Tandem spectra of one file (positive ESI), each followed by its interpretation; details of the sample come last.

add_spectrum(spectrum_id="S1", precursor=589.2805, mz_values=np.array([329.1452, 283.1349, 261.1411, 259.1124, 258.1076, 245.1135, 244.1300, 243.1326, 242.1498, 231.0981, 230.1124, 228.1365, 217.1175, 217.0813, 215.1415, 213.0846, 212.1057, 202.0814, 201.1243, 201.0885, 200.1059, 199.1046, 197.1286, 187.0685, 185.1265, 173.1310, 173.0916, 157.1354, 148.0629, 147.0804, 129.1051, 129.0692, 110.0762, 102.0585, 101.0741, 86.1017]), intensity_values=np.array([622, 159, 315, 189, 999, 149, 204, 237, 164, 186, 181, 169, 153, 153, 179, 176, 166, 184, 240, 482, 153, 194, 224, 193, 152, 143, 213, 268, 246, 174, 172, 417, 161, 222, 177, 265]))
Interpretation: Likely formula C24H40N6O11 ([M+H]+, ion C24H41N6O11+). A better scan would help confirm this. (p = 0.89). RT 2.7 min.
Annotated peaks: 283.1349 C7H19N6O6+ | 258.1076 C10H16N3O5+ | 244.1300 C10H18N3O4+ | 243.1326 C9H17N5O3+• | 242.1498 C11H20N3O3+ | 230.1124 C7H14N6O3+• | 217.1175 C9H17N2O4+ | 217.0813 C8H13N2O5+ | 215.1415 C13H17N3+• | 212.1057 C12H12N4+• | 202.0814 C7H12N3O4+ | 201.1243 C9H17N2O3+ | 201.0885 C9H9N6+ | 200.1059 C11H12N4+• | 199.1046 C4H15N4O5+ | 197.1286 C10H17N2O2+ | 173.0916 C7H13N2O3+ | 148.0629 C8H8N2O+• | 147.0804 C10H11O+ | 129.0692 C10H9+

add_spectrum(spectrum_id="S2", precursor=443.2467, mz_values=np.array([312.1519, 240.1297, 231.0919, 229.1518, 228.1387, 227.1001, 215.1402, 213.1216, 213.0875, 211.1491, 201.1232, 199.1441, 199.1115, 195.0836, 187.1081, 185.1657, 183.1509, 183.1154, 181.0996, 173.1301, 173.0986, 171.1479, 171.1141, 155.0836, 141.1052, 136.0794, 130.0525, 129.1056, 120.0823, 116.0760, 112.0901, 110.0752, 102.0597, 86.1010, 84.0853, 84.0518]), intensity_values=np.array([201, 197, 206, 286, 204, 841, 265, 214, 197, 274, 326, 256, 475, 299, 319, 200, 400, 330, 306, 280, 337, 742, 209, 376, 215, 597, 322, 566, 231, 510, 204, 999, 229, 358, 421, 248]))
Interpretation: Ion formula probably C20H35N4O7+. A better scan would help confirm this. RT 2.7 min.

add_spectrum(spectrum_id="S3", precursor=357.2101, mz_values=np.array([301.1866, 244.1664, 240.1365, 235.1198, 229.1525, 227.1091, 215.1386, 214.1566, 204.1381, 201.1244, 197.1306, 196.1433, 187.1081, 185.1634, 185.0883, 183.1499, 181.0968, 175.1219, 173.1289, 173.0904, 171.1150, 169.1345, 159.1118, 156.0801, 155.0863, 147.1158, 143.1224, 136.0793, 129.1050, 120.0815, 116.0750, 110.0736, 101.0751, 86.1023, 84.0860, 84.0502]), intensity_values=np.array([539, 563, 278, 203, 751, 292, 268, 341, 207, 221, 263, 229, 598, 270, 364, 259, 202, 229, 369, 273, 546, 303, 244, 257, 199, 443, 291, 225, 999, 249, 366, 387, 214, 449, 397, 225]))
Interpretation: Ion formula probably C16H29N4O5+. This spectrum alone may not be enough to confirm it. RT 2.8 min.

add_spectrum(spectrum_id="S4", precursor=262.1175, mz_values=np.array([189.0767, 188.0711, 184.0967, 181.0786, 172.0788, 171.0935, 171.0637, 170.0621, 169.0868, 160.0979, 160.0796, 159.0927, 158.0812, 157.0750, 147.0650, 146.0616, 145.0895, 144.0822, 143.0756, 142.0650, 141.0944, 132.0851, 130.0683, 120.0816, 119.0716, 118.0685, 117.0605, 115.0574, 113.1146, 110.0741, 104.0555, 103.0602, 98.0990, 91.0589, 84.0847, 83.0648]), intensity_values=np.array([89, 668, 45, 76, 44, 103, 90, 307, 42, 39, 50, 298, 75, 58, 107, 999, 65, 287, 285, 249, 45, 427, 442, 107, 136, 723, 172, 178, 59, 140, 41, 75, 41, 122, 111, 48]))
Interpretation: Composition C13H16N3O3+; not identified further. A better scan would help confirm this. Some main peaks are unassigned, so the spectrum may be mixed. RT 2.8 min.

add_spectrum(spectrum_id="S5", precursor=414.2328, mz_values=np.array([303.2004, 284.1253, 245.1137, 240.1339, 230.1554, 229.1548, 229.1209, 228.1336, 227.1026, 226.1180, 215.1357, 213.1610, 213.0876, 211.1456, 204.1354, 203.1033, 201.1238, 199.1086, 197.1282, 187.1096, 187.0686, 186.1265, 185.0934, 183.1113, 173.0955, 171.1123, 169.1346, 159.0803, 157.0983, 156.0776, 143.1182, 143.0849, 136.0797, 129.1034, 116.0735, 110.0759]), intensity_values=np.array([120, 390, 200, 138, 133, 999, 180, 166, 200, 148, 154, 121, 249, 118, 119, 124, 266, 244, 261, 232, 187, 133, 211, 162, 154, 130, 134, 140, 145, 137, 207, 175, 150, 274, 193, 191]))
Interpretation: Fragments with one fitting formula: 143.1182 C7H15N2O+, 143.0849 C11H11+. RT 2.8 min.

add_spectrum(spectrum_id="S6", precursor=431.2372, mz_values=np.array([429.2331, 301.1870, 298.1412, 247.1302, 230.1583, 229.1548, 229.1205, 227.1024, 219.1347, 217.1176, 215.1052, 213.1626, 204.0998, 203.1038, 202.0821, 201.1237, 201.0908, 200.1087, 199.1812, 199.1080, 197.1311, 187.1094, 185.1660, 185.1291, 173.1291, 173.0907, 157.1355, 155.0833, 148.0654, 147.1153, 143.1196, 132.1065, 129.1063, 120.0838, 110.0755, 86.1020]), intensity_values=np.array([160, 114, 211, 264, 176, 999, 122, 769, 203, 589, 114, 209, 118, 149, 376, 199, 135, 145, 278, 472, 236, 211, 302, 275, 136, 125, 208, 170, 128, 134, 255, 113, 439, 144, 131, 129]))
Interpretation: Unknown. RT 2.8 min.

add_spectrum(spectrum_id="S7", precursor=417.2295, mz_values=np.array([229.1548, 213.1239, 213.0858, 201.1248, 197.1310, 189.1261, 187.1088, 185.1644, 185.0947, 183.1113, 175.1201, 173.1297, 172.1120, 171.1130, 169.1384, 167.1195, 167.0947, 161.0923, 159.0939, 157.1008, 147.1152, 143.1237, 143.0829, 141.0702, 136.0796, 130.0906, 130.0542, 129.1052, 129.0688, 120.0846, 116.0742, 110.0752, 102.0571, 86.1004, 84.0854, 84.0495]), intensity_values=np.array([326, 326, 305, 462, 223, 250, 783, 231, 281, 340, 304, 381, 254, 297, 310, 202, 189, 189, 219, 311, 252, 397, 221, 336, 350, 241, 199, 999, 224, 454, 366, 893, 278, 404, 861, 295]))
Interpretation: Fragments with one fitting formula: 172.1120 C12H14N+, 171.1130 C8H15N2O2+, 161.0923 C6H13N2O3+, 157.1008 C12H13+, 141.0702 C11H9+. RT 2.8 min.

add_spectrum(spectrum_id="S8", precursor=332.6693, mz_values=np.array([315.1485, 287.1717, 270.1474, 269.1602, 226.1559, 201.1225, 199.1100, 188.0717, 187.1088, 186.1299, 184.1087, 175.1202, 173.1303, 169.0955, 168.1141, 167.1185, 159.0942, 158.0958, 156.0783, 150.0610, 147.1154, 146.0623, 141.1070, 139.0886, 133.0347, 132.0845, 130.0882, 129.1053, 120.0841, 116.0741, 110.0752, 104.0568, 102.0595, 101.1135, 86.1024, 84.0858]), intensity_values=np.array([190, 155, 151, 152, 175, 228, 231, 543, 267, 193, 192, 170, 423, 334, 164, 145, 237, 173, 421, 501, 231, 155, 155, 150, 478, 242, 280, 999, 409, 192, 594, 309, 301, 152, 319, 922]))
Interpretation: Unassigned. RT 2.8 min.

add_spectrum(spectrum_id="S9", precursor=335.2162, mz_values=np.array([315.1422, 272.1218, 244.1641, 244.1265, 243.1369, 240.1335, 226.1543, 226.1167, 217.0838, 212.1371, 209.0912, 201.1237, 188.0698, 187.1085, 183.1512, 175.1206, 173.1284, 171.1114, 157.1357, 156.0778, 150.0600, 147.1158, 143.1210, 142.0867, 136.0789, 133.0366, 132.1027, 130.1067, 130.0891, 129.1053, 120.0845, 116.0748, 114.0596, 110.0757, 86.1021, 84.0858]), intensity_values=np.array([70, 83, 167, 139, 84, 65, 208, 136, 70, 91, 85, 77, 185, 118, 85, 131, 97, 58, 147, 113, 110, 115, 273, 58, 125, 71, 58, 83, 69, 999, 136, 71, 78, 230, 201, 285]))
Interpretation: Fragments with one fitting formula: 173.1284 C8H17N2O2+, 142.0867 C7H12NO2+. RT 2.8 min.

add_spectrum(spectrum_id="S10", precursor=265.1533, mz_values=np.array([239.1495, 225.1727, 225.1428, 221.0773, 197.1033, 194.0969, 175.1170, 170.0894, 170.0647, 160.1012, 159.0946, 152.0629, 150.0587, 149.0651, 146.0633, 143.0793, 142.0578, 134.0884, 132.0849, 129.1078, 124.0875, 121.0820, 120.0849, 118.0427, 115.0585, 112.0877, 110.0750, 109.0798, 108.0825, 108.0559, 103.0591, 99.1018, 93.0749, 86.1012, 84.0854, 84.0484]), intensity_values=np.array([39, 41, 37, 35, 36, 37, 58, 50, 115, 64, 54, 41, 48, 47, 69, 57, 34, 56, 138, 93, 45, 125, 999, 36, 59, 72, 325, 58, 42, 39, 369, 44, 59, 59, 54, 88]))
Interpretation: Likely formula C14H20N2O3 ([M+H]+, ion C14H21N2O3+). Some main peaks are unassigned, so the spectrum may be mixed. RT 2.9 min.

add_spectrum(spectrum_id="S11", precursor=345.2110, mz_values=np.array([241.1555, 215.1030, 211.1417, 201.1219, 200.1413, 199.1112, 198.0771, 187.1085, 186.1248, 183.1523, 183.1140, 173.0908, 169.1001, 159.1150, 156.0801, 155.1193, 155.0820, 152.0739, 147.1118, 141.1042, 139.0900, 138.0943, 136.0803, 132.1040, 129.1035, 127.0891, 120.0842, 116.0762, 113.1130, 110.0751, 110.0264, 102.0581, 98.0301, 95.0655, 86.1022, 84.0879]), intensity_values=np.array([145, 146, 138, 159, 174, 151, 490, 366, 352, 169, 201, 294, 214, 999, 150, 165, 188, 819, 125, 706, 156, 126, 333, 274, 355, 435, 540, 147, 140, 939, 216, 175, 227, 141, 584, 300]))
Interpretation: Composition C15H29N4O5+; not identified further. A better scan would help confirm this. Some main peaks are unassigned, so the spectrum may be mixed. RT 2.9 min.

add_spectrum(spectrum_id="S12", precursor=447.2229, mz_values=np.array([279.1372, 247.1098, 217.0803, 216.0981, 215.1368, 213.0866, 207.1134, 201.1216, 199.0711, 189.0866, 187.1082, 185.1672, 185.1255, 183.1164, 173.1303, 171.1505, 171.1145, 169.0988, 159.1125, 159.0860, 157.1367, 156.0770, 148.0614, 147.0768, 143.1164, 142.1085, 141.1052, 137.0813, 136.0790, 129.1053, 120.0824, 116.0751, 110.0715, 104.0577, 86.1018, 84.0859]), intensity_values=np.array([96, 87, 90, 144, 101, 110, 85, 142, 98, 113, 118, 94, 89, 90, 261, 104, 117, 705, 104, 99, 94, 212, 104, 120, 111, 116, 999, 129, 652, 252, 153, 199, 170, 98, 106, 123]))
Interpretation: Fragments with one fitting formula: 147.0768 C5H11N2O3+. RT 2.9 min.

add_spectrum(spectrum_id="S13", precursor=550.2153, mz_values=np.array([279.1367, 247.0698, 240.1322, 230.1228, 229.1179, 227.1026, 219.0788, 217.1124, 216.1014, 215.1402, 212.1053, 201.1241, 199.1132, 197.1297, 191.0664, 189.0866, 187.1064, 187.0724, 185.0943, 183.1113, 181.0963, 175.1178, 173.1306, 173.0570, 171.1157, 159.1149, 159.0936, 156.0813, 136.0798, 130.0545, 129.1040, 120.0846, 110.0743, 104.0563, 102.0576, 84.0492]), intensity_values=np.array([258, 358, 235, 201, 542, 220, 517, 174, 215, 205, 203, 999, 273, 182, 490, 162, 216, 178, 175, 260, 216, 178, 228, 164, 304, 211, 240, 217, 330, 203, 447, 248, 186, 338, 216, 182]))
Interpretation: Fragments with one fitting formula: 156.0813 C11H10N+. RT 2.9 min.

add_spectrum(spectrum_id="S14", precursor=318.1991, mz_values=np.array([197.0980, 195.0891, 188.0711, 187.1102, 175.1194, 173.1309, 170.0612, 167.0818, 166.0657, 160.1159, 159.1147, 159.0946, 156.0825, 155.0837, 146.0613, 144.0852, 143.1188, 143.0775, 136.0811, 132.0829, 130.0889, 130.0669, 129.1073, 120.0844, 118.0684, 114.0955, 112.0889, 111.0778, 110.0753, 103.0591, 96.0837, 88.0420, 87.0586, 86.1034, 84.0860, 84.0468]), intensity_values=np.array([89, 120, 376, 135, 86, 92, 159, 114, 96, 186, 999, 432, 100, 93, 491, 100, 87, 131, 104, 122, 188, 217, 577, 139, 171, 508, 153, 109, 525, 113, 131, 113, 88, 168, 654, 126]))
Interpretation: Unknown. RT 2.9 min.

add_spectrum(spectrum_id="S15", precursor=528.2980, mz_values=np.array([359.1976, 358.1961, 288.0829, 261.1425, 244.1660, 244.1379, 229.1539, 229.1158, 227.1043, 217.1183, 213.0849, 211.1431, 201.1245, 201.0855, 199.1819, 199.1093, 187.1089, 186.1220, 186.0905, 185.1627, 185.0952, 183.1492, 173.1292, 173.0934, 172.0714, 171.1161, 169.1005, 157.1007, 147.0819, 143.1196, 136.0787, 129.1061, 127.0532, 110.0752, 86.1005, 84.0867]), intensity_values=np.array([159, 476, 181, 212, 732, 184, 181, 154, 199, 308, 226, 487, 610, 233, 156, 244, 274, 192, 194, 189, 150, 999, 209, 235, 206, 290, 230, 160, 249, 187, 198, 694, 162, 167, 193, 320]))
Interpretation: Fragments with one fitting formula: 172.0714 C6H10N3O3+, 171.1161 C13H15+, 169.1005 C13H13+, 157.1007 C12H13+. RT 2.9 min.

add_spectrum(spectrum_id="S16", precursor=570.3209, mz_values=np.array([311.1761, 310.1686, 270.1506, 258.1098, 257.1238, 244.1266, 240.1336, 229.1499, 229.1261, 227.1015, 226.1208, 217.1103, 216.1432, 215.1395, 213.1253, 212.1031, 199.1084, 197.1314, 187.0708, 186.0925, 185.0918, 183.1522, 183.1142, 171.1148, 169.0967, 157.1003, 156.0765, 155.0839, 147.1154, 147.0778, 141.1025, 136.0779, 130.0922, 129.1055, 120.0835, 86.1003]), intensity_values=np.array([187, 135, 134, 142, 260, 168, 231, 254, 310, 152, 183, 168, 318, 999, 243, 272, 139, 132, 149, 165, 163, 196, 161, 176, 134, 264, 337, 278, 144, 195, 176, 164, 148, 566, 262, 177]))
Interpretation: Likely formula C25H43N7O8 ([M+H]+, ion C25H44N7O8+). A better scan would help confirm this. (p = 0.87). RT 2.9 min.
Annotated peaks: 311.1761 C19H23N2O2+ | 310.1686 C19H22N2O2+• | 258.1098 C11H12N7O+ | 240.1336 C11H18N3O3+ | 227.1015 C8H13N5O3+• | 217.1103 C13H15NO2+• | 215.1395 C10H19N2O3+ | 213.1253 C13H15N3+• | 212.1031 C9H14N3O3+ | 199.1084 C9H15N2O3+ | 187.0708 C7H11N2O4+ | 185.0918 C8H13N2O3+ | 169.0967 C8H13N2O2+ | 157.1003 C12H13+ | 156.0765 C6H10N3O2+ | 141.1025 C7H13N2O+

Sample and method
Source: Mus musculus
MS platform: maXis 4G
Preparation in this study: Samples extracted with methanol-water (7:3) with sulfadimethoxine internal standard; reverse phase C18 LC-MS on a maXis qTOF, positive electrospray.
Sample: extract: methanol-water (7:3); treatment: glycocholic acid gavage; material: duodenum
Title: Bile acids gavage experiment
Keywords: bile acids, mice
MassIVE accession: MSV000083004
